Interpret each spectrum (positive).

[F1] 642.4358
91.0539/100 [C7H7+]
95.0847/6 [C7H11+]
105.0335/23 [C7H5O+]
105.0697/17 [C8H9+]
109.1013/7 [C8H13+]
111.0439/18 [C6H7O2+]
123.1167/7 [C9H15+]
129.0548/30 [C6H9O3+]
227.2032/7
255.2318/8 [C16H31O2+]
314.3423/16 [C20H44NO+]
315.3438/16
328.3568/37 [C21H46NO+]
329.3606/38
340.3219/33 [C21H42NO2+]
413.3252/12 [C24H45O5+]
559.6891/5
567.3200/6
Assignment: Best ion formula, uncertain: C38H60NO7+. Confidence 0.51. Observed at 40.8 min.

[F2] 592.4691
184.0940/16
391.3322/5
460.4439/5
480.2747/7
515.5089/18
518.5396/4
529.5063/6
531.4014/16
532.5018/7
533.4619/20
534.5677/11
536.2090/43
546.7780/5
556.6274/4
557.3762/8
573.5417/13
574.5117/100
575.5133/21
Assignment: The ion is C32H67NO6P+. This scan alone may not settle the call. Some main peaks are unassigned, so the spectrum may be mixed. Observed at 40.7 min.

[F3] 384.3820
97.1010/1
212.2006/1
268.2635/1
272.2948/2
299.1648/2
300.2906/2
310.3105/31 [C20H40NO+]
313.1797/1
323.3310/7 [C22H43O+]
324.3632/5 [C22H46N+]
342.3731/3
354.3735/2
356.3868/2
366.3730/100 [C24H48NO+]
384.3835/30 [C24H50NO2+ precursor]
Assignment: A weak lead: NAE 22:0, C24H49NO2, [M+H]+. Confidence 0.51. Observed at 42.2 min.

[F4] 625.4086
91.0539/100 [C7H7+]
95.0489/3
95.0852/2
97.0280/2
105.0334/15 [C7H5O+]
105.0696/92 [C8H9+]
109.1009/2
111.0438/7 [C6H7O2+]
119.0491/3
129.0545/2
171.0805/5 [C12H11O+]
173.0964/3
201.0913/3
215.0707/3
251.0910/2
339.2888/6 [C21H39O3+]
512.2634/2
513.2766/3
Assignment: Best ion formula, uncertain: C38H57O7+. Another ion of the same compound would help confirm this. Confidence 0.57. Observed at 41.0 min.

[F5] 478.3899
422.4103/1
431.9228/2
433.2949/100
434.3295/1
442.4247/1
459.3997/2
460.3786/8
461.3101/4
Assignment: Best ion formula, uncertain: C29H52NO4+. This scan alone may not settle the call. Some main peaks are unassigned, so the spectrum may be mixed. Observed at 40.4 min.

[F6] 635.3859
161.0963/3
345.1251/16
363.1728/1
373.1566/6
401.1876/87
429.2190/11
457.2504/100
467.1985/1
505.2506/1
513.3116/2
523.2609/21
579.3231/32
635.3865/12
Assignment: Losses from the precursor: C4H8 to 579.3231. Formula candidates: C39H56O5P+ (100% of fragment height). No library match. Observed at 41.8 min.

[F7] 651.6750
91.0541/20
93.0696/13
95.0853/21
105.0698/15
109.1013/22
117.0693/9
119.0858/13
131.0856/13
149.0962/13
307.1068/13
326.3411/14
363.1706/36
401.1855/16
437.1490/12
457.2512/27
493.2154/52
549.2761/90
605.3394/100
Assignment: Small ions: 149.0962 C10H13O+, 131.0856 C10H11+, 119.0858 C9H11+, 117.0693 C9H9+, 109.1013 C8H13+, 105.0698 C8H9+, 95.0853 C7H11+, 93.0696 C7H9+, 91.0541 C7H7+. Formula: undetermined. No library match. Observed at 41.7 min.

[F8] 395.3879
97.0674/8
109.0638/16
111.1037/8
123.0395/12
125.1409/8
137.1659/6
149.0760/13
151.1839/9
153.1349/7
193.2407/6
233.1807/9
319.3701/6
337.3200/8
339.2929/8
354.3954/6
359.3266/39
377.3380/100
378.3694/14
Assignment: The ion is C26H51O2+. This scan alone may not settle the call. Some main peaks are unassigned, so the spectrum may be mixed. Observed at 42.2 min.

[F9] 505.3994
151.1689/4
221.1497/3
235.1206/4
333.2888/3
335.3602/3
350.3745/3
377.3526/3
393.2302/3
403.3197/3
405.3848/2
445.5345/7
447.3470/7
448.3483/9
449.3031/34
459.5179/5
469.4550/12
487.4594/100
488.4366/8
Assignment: Best ion formula, uncertain: C30H53N2O4+. This scan alone may not settle the call. Some main peaks are unassigned, so the spectrum may be mixed. Observed at 41.9 min.

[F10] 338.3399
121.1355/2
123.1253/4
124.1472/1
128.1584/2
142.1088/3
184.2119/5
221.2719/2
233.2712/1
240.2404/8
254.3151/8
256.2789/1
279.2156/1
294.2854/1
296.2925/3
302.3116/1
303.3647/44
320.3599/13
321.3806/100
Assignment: Best ion formula, uncertain: C22H44NO+. This scan alone may not settle the call. Some main peaks are unassigned, so the spectrum may be mixed. Observed at 41.7 min.

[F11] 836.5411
91.0540/14 [C7H7+]
93.0696/10 [C7H9+]
95.0854/18 [C7H11+]
105.0705/8 [C8H9+]
107.0855/8 [C8H11+]
109.1016/11 [C8H13+]
119.0857/10 [C9H11+]
120.9660/39
131.0853/11 [C10H11+]
145.1001/9
184.0733/85 [C5H15NO4P+]
207.9982/100
227.1997/11 [C14H27O2+]
341.3060/16 [C21H41O3+]
485.3189/9 [C30H46O3P+]
629.5556/13
651.5381/15
657.2463/8
Assignment: Likely the lipid PS 40:6 (C46H78NO10P, [M+H]+). Confidence 0.89. Observed at 41.1 min.

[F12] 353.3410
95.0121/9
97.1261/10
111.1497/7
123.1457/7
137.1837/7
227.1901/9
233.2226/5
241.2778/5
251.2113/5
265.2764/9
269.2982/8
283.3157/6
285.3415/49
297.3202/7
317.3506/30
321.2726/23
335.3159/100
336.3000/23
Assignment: The ion is C23H45O2+. This scan alone may not settle the call. Some main peaks are unassigned, so the spectrum may be mixed. Observed at 41.8 min.

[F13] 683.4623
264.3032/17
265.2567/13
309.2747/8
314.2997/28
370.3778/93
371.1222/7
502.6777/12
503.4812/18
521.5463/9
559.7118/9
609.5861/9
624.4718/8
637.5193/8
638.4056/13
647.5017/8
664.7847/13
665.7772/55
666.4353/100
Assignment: The ion is C40H63N2O7+. Another ion of the same compound would help confirm this. Observed at 41.8 min.

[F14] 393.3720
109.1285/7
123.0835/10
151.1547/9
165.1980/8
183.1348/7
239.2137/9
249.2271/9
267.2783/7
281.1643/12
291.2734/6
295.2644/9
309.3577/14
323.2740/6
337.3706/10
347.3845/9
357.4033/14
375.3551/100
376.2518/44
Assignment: Best ion formula, uncertain: C26H49O2+. Some main peaks are unassigned, so the spectrum may be mixed. Observed at 41.9 min.

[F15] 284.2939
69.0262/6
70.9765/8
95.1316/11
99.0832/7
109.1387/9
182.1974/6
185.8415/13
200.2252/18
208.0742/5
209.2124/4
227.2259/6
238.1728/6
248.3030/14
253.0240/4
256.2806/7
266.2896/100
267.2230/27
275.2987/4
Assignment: Best ion formula, uncertain: C18H38NO+. Observed at 41.1 min.

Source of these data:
Organism or sample type: Homo sapiens
Instrument: LTQ Orbitrap Velos
Treatment: icMERS-CoV infection
Time: 24 h
Extract: MPLEx chloroform phase (lipids)
Method: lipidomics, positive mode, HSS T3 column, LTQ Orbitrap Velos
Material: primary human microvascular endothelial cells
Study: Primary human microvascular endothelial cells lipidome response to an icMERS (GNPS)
Keywords: omics, lipidomics, MERS-CoV
